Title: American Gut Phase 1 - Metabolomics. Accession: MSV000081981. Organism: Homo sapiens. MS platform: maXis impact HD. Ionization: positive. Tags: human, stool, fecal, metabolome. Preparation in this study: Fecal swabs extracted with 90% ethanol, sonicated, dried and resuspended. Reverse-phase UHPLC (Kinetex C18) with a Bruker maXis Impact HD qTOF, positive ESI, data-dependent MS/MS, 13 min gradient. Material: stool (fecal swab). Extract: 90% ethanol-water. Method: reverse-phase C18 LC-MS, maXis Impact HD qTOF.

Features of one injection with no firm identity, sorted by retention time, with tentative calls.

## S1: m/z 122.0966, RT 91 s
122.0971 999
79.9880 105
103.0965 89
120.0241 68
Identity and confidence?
Ion formula C8H12N+; adduct and structure open.

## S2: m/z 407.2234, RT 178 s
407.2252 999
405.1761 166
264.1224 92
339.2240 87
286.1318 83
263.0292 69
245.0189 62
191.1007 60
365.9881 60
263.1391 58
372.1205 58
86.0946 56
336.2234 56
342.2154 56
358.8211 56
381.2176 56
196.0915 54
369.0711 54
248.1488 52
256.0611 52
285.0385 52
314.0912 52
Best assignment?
No confident formula. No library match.

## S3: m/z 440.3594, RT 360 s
423.3322 999 C22H47O7+ (NH3 lost)
177.1652 497
440.3588 320 C22H50NO7+ precursor
379.2110 293
424.3387 251
89.0603 238 C4H9O2+
283.1756 210 C12H27O7+ (C10H23N lost)
133.0880 171
177.1097 134
319.1916 123
121.1009 89 C9H13+
438.2577 71
107.0885 69
178.1640 62
425.3419 61
380.2112 58
229.2167 53 C14H29O2+
284.1799 50
149.1296 44
221.1426 42
135.1171 41 C10H15+
141.1644 41 C10H21+
What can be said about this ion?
Best ion formula, uncertain: C22H50NO7+. This scan alone may not settle the call. (p = 0.73).
Candidates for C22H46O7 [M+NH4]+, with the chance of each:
- CCCCCCCCCCOCCOCCOCCOCCOCCOCCO, p=27%
- something else, p=73%

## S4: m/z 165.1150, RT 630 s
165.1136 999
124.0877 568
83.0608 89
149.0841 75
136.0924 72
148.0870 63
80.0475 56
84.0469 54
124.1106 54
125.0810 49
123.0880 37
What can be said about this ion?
Small ions: 83.0608 C4H7N2+. No confident formula. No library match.
